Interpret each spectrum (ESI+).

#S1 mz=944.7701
major [> 20 %]:
599.515, 623.531 [C41H69NO3+•], 927.792
minor [≤ 20 %]:
269.240, 287.330, 311.258, 337.292, 361.281, 573.526, 597.520, 601.557, 621.551, 625.526, 641.598, 645.526, 647.513 [C39H69NO6+•], 649.525, 909.795
Tentative composition C61H102NO6+. A better scan would help confirm this. It comes off at 26.6 min.

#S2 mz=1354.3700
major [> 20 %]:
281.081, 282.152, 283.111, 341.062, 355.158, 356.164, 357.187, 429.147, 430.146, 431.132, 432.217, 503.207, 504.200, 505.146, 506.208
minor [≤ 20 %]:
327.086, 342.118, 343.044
Likely siloxane background ion. A better scan would help confirm this. It comes off at 26.5 min.

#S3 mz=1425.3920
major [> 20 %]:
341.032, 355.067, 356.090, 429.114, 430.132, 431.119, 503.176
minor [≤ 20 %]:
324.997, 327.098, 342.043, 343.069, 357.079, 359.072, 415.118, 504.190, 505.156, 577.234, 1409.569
Likely siloxane background ion. A better scan would help confirm this. It comes off at 26.7 min.

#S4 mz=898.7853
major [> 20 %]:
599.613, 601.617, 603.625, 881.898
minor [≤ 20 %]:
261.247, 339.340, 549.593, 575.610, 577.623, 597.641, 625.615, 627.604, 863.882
Ion formula C57H104NO6+; adduct and structure open. A better scan would help confirm this. It comes off at 27.5 min.

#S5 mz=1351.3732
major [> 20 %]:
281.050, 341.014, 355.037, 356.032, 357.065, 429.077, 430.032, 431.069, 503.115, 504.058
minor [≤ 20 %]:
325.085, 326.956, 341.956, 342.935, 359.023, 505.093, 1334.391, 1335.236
Likely siloxane background ion. A better scan would help confirm this. It comes off at 26.4 min.

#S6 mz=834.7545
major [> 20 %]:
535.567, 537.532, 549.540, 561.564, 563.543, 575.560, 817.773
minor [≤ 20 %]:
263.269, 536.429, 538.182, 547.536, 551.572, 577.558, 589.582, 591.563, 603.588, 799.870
Tentative composition C52H100NO6+. A better scan would help confirm this. It comes off at 27.5 min.

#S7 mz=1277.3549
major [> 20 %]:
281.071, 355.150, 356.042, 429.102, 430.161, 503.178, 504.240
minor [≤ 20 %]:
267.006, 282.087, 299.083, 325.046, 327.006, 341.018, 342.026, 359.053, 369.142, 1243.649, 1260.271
Likely siloxane background ion. A better scan would help confirm this. It comes off at 26.3 min.

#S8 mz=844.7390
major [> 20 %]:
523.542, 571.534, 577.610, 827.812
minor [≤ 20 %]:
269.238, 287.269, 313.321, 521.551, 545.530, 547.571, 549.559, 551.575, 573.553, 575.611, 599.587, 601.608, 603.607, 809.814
Ion formula C53H98NO6+; adduct and structure open. A better scan would help confirm this. It comes off at 27.1 min.

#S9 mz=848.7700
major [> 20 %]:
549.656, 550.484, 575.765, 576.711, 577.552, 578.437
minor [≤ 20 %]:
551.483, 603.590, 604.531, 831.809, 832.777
Tentative composition C53H102NO6+. It comes off at 27.6 min.

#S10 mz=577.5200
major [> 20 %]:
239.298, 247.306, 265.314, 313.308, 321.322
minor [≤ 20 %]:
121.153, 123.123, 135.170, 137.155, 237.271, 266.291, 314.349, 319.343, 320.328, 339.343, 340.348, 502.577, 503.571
Ion formula C37H69O4+; adduct and structure open. A better scan would help confirm this. It comes off at 27.7 min.

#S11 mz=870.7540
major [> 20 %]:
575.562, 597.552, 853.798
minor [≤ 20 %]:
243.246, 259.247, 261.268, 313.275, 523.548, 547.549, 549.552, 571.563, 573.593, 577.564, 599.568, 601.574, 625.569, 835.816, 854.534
Tentative composition C55H100NO6+. It comes off at 27.1 min.

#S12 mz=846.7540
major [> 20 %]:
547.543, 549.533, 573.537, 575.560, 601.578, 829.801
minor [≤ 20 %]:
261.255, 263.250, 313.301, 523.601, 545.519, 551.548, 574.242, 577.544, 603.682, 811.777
Tentative composition C53H100NO6+. It comes off at 27.4 min.

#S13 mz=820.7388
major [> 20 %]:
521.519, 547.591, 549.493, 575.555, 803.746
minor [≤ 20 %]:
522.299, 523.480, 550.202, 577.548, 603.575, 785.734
Tentative composition C51H98NO6+. It comes off at 27.2 min.

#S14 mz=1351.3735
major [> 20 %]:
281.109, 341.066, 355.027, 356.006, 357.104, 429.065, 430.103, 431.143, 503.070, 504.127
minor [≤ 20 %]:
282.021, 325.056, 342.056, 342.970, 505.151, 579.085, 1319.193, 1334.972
Likely siloxane background ion. A better scan would help confirm this. It comes off at 26.5 min.

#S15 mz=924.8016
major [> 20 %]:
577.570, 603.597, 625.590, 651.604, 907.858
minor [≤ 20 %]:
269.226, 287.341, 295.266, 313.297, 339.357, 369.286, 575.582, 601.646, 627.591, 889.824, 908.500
Ion formula C59H106NO6+; adduct and structure open. It comes off at 27.6 min.

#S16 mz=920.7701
major [> 20 %]:
573.535, 575.537 [C38H71O3+], 599.542 [C40H71O3+], 601.544, 621.537 [C38H71NO5+•], 625.555 [C42H73O3+], 903.828
minor [≤ 20 %]:
287.260, 311.247, 313.291, 317.230, 337.267, 339.301, 597.556, 623.567 [C42H73NO2+•], 647.526 [C40H71O6+], 649.558 [C44H73O3+], 885.817
Tentative composition C59H102NO6+. Likely class: Glycerolipids. It comes off at 26.9 min.

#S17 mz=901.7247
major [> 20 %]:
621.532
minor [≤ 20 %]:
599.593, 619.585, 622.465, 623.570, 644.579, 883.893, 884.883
Ion formula C57H98NaO6+; adduct and structure open. A better scan would help confirm this. It comes off at 26.9 min.

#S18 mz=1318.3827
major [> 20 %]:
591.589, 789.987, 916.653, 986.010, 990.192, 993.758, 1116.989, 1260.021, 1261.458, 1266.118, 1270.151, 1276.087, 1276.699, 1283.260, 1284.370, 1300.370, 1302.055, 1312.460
Mass differences fit H2O to 1300.370. It comes off at 26.3 min.

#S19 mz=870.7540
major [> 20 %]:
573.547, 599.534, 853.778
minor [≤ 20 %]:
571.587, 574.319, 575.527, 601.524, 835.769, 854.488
Tentative composition C55H100NO6+. A better scan would help confirm this. It comes off at 26.8 min.

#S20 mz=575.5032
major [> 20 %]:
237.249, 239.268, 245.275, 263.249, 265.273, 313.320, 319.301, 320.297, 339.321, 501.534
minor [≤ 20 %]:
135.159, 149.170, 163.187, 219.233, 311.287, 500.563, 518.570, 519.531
Tentative composition C37H67O4+. It comes off at 27.2 min.

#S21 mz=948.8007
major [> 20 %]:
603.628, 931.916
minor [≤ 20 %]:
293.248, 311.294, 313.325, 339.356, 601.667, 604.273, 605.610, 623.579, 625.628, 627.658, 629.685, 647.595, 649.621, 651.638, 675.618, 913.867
Tentative composition C61H106NO6+. A better scan would help confirm this. It comes off at 27.5 min.

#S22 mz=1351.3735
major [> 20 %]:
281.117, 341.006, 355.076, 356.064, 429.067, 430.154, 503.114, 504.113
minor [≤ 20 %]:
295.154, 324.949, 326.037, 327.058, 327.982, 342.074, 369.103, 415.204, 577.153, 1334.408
Likely siloxane background ion. A better scan would help confirm this. It comes off at 26.5 min.

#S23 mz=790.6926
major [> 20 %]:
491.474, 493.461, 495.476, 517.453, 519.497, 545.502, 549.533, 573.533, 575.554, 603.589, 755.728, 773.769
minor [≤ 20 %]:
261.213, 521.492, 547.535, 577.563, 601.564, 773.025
Tentative composition C49H92NO6+. It comes off at 26.4 min.

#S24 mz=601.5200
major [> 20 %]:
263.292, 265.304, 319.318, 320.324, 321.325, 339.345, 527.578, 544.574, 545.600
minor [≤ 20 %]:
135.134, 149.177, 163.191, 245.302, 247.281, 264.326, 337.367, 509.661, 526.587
Tentative composition C39H69O4+. A better scan would help confirm this. It comes off at 27.3 min.

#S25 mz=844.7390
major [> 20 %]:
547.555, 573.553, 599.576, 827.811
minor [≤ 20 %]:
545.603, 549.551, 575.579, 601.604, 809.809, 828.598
Ion formula C53H98NO6+; adduct and structure open. A better scan would help confirm this. It comes off at 26.7 min.

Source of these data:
MS platform: LTQ Velos ETD
Preparation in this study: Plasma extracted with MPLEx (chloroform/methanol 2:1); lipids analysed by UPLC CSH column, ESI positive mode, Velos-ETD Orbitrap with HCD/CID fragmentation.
Method: LC-MS/MS lipidomics, positive mode
Run type: pooled QC
Study: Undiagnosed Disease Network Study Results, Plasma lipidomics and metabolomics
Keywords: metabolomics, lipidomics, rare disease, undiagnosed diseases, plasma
